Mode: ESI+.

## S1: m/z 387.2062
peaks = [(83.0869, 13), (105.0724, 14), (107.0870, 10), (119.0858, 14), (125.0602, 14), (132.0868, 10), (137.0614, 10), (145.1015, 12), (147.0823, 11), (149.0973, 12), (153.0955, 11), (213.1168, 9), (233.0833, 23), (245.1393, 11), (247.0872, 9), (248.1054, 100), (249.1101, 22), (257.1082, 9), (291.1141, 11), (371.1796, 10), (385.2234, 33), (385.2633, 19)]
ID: Low-mass fragments fit 107.0870 C8H11+, 83.0869 C6H11+. No confident formula. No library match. RT = 262 s

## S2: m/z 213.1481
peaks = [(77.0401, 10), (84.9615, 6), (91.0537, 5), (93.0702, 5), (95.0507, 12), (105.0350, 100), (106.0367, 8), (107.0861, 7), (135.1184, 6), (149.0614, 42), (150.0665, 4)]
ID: Tentative composition C12H21O3+. This scan alone may not settle the call. RT = 263 s.
Fragment ions: 77.0401 = C6H5+; 91.0537 = C7H7+; 93.0702 = C7H9+; 95.0507 = C6H7O+; 105.0350 = C7H5O+; 107.0861 = C8H11+; 135.1184 = C10H15+

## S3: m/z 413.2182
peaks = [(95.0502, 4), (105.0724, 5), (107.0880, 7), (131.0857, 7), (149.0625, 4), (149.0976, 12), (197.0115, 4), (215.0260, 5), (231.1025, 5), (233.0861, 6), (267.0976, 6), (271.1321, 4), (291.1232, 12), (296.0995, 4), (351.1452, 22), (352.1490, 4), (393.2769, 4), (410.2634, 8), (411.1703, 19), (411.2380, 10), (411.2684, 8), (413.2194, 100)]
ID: Tentative composition C19H34NaO8+. This ion alone may not settle the call. RT = 264 s

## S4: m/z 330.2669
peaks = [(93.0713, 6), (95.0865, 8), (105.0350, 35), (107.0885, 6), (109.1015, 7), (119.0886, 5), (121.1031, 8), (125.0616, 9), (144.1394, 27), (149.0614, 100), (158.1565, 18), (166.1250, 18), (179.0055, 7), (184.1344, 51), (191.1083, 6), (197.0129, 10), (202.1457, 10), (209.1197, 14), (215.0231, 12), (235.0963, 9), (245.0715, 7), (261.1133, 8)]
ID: Ion formula C18H36NO4+; adduct and structure open. This scan alone may not settle the call. RT = 265 s.
Fragment ions: 93.0713 = C7H9+; 95.0865 = C7H11+; 105.0350 = C7H5O+; 109.1015 = C8H13+; 121.1031 = C9H13+; 125.0616 = C7H9O2+; 144.1394 = C8H18NO+; 149.0614 = C9H9O2+; 184.1344 = C10H18NO2+; 202.1457 = C10H20NO3+

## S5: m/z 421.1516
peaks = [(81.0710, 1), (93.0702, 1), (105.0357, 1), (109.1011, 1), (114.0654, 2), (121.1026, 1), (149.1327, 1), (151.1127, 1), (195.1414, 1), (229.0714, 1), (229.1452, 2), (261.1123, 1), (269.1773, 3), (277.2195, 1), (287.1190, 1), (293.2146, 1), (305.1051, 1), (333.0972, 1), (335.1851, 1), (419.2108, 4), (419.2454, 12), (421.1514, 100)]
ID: Low-mass fragments fit 121.1026 C9H13+, 81.0710 C6H9+. No confident formula. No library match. RT = 267 s

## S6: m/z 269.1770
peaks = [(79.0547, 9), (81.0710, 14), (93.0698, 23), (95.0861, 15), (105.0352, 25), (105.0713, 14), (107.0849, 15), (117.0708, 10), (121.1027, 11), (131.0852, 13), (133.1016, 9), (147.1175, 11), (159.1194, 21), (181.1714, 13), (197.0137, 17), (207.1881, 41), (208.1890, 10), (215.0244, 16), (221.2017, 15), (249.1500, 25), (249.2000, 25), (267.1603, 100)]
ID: Tentative composition C15H25O4+. This scan alone may not settle the call. RT = 268 s

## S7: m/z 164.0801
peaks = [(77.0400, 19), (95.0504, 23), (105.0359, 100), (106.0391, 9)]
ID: Tentative composition C10H11O2+. What was isolated is the M+1 isotope of that ion. RT = 271 s

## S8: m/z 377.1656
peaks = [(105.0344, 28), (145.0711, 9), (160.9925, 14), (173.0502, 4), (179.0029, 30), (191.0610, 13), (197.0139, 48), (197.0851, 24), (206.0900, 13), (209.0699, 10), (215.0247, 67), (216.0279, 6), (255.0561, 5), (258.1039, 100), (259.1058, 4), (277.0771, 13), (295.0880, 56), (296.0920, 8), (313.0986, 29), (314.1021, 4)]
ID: Candidate ion formulas, none certain: C18H25N4O3S+ 0.15. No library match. RT = 277 s

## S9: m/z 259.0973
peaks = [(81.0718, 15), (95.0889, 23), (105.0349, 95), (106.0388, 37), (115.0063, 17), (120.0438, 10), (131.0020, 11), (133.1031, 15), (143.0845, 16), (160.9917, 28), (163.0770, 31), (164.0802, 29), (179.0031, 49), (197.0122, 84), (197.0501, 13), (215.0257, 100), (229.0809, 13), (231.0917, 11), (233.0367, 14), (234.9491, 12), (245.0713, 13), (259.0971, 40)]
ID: Likely iron adduct ion: FeC9H24O3Na+. This scan alone may not settle the call. RT = 280 s

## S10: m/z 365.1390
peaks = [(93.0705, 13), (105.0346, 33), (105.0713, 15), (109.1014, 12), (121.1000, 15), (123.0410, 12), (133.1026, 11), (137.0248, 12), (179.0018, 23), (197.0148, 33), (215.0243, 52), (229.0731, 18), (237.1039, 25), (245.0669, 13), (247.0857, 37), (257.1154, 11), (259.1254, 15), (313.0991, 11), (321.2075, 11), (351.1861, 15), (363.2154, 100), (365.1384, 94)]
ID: Tentative composition C20H22NaO5+. This ion alone may not settle the call. RT = 282 s

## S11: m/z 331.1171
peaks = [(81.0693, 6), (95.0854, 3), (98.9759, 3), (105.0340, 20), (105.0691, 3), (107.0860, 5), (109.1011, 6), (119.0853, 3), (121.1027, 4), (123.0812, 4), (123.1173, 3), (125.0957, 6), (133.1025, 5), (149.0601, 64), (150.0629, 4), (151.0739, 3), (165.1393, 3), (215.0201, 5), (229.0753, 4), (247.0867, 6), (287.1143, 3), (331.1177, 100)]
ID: Tentative composition C18H19O6+. This scan alone may not settle the call. RT = 284 s.
Fragment ions: 81.0693 = C6H9+; 95.0854 = C7H11+; 105.0340 = C7H5O+; 105.0691 = C8H9+; 107.0860 = C8H11+; 109.1011 = C8H13+; 119.0853 = C9H11+; 121.1027 = C9H13+; 123.0812 = C8H11O+; 125.0957 = C8H13O+; 133.1025 = C10H13+; 149.0601 = C9H9O2+; 151.0739 = C9H11O2+; 331.1177 = precursor

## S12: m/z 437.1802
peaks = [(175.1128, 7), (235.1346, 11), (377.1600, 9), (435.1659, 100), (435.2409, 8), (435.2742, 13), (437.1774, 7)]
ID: Ion C20H30NaO9+, likely [M+Na]+ of C20H30O9; structure open. RT = 284 s

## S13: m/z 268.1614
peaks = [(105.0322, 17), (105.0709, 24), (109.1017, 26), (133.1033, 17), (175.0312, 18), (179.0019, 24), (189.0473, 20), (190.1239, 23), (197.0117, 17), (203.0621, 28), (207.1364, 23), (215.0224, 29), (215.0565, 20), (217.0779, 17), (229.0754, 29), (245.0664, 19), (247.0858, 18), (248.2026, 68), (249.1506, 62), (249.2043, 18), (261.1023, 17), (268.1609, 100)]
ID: No confident formula. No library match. RT = 286 s

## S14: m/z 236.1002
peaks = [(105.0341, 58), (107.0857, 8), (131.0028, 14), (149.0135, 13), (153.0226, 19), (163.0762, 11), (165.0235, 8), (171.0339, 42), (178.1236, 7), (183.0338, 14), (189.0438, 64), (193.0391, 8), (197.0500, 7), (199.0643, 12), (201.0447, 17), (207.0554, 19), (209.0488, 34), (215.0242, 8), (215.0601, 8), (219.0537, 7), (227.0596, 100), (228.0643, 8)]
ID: No confident formula. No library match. RT = 291 s

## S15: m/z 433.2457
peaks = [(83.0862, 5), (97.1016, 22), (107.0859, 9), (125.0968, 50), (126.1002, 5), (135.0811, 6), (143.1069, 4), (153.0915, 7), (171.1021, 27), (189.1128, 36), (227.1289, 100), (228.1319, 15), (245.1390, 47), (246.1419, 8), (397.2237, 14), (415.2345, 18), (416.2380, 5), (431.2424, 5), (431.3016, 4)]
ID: Likely magnesium adduct ion: MgC18H39N3O5S+. RT = 291 s

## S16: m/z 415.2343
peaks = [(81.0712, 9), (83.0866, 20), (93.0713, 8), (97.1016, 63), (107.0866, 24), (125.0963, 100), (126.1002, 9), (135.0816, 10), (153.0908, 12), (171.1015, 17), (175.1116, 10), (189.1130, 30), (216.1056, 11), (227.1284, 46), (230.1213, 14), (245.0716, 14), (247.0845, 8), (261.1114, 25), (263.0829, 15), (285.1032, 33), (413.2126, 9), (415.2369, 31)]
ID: Ion formula C21H35O8+; adduct and structure open. This scan alone may not settle the call. RT = 292 s.
Fragment ions: 81.0712 = C6H9+; 83.0866 = C6H11+; 93.0713 = C7H9+; 97.1016 = C7H13+; 107.0866 = C8H11+; 125.0963 = C8H13O+; 135.0816 = C9H11O+; 153.0908 = C9H13O2+; 171.1015 = C9H15O3+; 175.1116 = C12H15O+; 189.1130 = C9H17O4+; 227.1284 = C12H19O4+; 415.2369 = precursor

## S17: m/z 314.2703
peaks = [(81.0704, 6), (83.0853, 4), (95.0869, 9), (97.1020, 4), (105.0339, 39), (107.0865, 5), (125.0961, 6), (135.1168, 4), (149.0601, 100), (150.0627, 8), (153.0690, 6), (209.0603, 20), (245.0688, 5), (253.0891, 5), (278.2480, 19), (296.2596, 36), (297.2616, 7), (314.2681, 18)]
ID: Ion formula C18H36NO3+; adduct and structure open. This scan alone may not settle the call. RT = 293 s

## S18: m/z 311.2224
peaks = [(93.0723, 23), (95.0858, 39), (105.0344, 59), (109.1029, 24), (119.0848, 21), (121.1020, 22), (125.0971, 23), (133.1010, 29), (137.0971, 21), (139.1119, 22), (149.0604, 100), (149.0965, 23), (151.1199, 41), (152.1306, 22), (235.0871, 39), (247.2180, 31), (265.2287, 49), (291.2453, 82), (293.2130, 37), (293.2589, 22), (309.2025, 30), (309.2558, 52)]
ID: Tentative composition C18H31O4+. RT = 294 s.
Fragment ions: 95.0858 = C7H11+; 105.0344 = C7H5O+; 109.1029 = C8H13+; 119.0848 = C9H11+; 121.1020 = C9H13+; 125.0971 = C8H13O+; 133.1010 = C10H13+; 137.0971 = C9H13O+; 139.1119 = C9H15O+; 149.0604 = C9H9O2+; 149.0965 = C10H13O+; 293.2130 = C18H29O3+

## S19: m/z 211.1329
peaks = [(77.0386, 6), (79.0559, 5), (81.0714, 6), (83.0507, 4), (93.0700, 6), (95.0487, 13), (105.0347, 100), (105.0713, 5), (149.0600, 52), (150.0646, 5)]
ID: Ion C12H19O3+, likely [M+H]+ of C12H18O3; structure open. RT = 296 s.
Fragment ions: 77.0386 = C6H5+; 79.0559 = C6H7+; 81.0714 = C6H9+; 83.0507 = C5H7O+; 93.0700 = C7H9+; 95.0487 = C6H7O+; 105.0347 = C7H5O+; 105.0713 = C8H9+; 149.0600 = C9H9O2+

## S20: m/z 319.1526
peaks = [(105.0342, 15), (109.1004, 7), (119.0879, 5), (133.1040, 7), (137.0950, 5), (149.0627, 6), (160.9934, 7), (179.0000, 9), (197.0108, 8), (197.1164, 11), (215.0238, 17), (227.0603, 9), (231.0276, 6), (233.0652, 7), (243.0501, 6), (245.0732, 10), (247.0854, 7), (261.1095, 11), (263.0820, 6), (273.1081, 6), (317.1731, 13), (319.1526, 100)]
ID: Tentative composition C16H24NaO5+. The call may need more than this one scan. RT = 301 s

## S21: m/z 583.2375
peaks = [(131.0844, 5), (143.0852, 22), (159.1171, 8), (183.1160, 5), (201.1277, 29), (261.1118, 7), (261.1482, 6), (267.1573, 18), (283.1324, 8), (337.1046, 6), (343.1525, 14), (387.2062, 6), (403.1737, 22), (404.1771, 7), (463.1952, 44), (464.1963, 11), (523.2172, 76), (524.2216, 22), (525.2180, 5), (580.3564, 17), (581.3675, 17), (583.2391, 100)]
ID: Tentative composition C26H40NaO13+. RT = 301 s.
Fragment ions: 159.1171 = C12H15+; 201.1277 = C14H17O+; 343.1525 = C18H24NaO5+; 387.2062 = C19H31O8+; 403.1737 = C20H28NaO7+; 583.2391 = precursor

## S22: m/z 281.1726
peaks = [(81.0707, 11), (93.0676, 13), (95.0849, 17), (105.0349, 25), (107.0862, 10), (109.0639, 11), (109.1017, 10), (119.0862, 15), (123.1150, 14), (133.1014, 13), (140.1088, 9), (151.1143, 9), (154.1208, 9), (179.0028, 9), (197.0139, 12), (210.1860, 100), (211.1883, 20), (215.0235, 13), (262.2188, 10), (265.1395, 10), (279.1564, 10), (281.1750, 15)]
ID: Low-mass fragments fit 140.1088 C8H14NO+, 107.0862 C8H11+, 81.0707 C6H9+. No confident formula. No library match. RT = 304 s

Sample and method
Organism or sample type: Homo sapiens
Mass spectrometer: impact
Sample: material: Urine; method: C18 RP-UHPLC, positive mode, Bruker Maxis Impact
Study: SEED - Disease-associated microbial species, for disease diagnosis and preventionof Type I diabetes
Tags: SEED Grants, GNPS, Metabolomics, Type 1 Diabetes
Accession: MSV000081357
